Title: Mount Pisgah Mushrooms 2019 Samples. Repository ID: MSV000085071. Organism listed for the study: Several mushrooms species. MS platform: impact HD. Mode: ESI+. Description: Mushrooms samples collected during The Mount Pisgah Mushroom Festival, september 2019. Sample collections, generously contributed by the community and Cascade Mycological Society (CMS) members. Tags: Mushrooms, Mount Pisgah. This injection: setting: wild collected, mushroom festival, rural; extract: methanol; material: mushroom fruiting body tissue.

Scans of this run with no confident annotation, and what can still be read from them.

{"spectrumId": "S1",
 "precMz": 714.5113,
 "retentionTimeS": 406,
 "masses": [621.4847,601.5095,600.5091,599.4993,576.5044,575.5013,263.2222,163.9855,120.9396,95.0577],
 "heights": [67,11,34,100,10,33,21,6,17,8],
 "label": ["C34H70O7P+ loss of C5H3NO","","C35H71NO4P+","","","C37H67O4+","C14H31O4+","","",""]}
Tentative composition C39H73NO8P+. Likely class: Glycerophospholipids. This scan alone may not settle the call. Confidence 0.87.

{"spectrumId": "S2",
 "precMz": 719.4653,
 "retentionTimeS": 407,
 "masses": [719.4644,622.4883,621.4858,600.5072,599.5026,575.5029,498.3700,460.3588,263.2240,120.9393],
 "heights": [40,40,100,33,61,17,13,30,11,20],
 "label": ["","","C39H66NaO4+ loss of H3PO4","","C37H68NaO4+","","","","",""]}
Tentative composition C39H69NaO8P+. Confidence 0.51.

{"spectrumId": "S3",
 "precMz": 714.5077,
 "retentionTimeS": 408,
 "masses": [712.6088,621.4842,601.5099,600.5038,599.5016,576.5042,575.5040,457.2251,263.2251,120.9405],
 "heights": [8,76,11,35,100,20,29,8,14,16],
 "label": ["","C34H70O7P+ loss of C5H3NO","","","","","C37H67O4+","","C17H29NO+•",""]}
Tentative composition C39H73NO8P+. Confidence 0.78.

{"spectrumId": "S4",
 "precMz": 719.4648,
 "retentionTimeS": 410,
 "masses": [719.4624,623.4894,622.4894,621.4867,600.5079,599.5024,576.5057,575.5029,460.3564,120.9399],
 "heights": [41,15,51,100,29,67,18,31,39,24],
 "label": ["precursor","","","C39H66NaO4+ loss of H3PO4","","C37H68NaO4+","","","C29H48O4+•",""]}
A weak lead: PA 36:4, C39H69O8P, [M+Na]+. Confidence 0.53.

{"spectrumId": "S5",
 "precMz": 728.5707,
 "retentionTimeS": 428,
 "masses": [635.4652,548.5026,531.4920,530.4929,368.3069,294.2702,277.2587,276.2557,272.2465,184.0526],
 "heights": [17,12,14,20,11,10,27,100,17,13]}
Tentative composition C41H78NO9+. This scan alone may not settle the call.

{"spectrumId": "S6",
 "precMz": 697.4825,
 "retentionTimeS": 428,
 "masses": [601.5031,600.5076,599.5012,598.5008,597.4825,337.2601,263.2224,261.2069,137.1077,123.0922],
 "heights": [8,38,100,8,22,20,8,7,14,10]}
Ion C39H70O8P+, likely [M+H]+ of C39H69O8P; structure open.

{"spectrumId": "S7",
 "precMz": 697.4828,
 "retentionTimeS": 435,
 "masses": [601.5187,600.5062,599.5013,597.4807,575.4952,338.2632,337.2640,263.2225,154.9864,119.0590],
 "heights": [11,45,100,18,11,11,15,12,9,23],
 "label": ["C39H69O4+ loss of HO4P","","C39H67O4+ loss of H3PO4","","","","","C14H31O4+","",""]}
Ion C39H70O8P+, likely [M+H]+ of C39H69O8P; structure open. Likely class: Glycerophospholipids. Confidence 0.89.

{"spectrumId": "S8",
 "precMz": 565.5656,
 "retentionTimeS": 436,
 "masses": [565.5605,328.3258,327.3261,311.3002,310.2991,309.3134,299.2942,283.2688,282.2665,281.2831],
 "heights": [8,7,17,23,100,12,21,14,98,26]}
Tentative formulas, best first: C36H73N2O2+ (56% of fragment height).

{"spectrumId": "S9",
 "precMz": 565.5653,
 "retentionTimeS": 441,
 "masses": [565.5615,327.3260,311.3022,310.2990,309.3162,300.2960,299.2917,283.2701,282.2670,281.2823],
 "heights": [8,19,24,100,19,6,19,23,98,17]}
Tentative formulas, best first: C36H73N2O2+ (52% of fragment height).

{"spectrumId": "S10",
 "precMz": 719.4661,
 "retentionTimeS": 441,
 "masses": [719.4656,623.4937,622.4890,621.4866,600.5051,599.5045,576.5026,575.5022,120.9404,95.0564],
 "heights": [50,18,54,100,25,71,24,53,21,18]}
Tentative composition C39H69NaO8P+.

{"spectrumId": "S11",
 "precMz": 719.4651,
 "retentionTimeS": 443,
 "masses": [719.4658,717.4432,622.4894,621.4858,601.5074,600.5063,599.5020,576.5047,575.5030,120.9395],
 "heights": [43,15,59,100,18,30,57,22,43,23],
 "label": ["precursor","","","C39H66NaO4+ loss of H3PO4","","","C37H68NaO4+","","",""]}
Tentative composition C39H69NaO8P+. Confidence 0.51.

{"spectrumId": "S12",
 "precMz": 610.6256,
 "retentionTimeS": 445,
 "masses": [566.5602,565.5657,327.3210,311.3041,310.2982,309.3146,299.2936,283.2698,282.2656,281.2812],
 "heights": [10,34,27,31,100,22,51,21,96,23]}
Tentative formulas, best first: C38H80N3O2+ (62% of fragment height). Top candidate: [M+H]+ of C38H79N3O2. Under C38H80N3O2+: fragments: 566.5602 C35H72N3O2+, 565.5657 C36H73N2O2+, 309.3146 C21H41O+, 299.2936 C19H39O2+. Precursor loses C2H7N to 565.5657.

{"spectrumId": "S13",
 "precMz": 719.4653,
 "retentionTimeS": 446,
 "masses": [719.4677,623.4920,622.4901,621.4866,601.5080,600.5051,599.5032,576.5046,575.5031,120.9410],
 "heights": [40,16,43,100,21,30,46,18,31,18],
 "label": ["precursor","","","C39H66NaO4+ loss of H3PO4","","","C37H68NaO4+","","",""]}
Tentative composition C39H69NaO8P+. Confidence 0.51.

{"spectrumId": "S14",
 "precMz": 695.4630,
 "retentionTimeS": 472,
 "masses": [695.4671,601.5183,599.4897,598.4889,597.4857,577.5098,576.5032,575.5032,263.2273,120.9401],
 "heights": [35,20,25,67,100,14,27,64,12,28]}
Probably PA 34:2, C37H69O8P, as [M+Na]+.

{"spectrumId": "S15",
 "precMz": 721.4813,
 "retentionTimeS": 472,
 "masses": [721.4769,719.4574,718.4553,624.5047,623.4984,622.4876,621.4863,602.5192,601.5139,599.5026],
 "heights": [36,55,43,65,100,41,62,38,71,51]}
Tentative composition C39H71NaO8P+.

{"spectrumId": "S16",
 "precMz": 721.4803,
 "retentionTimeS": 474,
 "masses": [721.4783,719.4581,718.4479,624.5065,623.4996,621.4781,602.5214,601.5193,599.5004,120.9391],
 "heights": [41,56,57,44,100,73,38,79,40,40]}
Tentative composition C39H71NaO8P+.

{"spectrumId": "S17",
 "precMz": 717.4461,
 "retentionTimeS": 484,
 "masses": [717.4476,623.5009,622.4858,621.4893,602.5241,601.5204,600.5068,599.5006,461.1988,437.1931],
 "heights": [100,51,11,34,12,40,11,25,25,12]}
Tentative composition C39H67NaO8P+. This scan alone may not settle the call. Much of the strong signal is not assigned to this ion.

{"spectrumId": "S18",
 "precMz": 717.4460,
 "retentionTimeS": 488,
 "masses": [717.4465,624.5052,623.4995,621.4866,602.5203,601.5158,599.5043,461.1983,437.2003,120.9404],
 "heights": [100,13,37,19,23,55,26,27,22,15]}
Tentative composition C39H67NaO8P+. This scan alone may not settle the call. Much of the strong signal is not assigned to this ion.

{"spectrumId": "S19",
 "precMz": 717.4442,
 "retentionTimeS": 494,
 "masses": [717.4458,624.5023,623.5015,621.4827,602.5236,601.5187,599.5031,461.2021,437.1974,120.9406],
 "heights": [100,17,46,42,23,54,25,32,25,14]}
Tentative composition C39H67NaO8P+. This scan alone may not settle the call. Much of the strong signal is not assigned to this ion.

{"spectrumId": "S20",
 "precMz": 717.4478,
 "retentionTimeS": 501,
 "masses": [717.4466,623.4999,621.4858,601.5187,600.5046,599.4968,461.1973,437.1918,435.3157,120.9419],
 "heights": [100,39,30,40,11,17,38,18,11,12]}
Tentative composition C39H67NaO8P+. This scan alone may not settle the call. Much of the strong signal is not assigned to this ion.

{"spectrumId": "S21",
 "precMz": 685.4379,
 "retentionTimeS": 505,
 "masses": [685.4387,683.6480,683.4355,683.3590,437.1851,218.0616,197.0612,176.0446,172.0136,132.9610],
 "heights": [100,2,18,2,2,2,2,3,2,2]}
Tentative composition C42H63NaO4P+. Another ion of the same compound would help confirm this.

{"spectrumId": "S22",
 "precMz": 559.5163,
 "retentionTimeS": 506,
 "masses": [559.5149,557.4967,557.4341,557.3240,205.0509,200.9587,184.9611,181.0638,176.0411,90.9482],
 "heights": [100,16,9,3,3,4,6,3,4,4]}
Reads as inorganic or metal-containing ion. This scan alone may not settle the call. Confidence 0.76.

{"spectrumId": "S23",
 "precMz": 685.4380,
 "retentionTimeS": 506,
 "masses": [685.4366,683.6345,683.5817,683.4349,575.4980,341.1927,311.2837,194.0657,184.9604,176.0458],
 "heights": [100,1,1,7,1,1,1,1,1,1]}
Ion formula C42H63NaO4P+; adduct and structure open. Another ion of the same compound would help confirm this.

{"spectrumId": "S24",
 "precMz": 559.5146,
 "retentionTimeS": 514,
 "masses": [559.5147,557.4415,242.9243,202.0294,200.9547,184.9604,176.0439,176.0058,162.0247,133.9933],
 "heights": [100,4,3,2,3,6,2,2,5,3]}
Reads as inorganic or metal-containing ion. This scan alone may not settle the call. Confidence 0.77.

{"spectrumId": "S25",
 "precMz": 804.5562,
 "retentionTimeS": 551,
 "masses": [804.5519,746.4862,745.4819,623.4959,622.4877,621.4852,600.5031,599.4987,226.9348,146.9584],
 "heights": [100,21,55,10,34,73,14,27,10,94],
 "label": ["precursor","","C41H71NaO8P+ loss of C3H9N","","","","","C37H68NaO4+","",""]}
Tentative composition C44H80NNaO8P+. This scan alone may not settle the call. Confidence 0.75.

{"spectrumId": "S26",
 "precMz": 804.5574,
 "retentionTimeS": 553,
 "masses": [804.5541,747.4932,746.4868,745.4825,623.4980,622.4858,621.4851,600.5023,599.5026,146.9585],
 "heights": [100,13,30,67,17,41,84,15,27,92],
 "label": ["precursor","C41H73NaO8P+ loss of C3H7N","","","","","","","",""]}
Tentative composition C44H80NNaO8P+. Confidence 0.77.

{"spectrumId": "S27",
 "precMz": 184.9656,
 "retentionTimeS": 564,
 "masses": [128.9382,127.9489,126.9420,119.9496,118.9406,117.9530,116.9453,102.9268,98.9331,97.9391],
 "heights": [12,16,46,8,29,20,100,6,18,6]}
Reads as inorganic or metal-containing ion. Confidence 0.80.
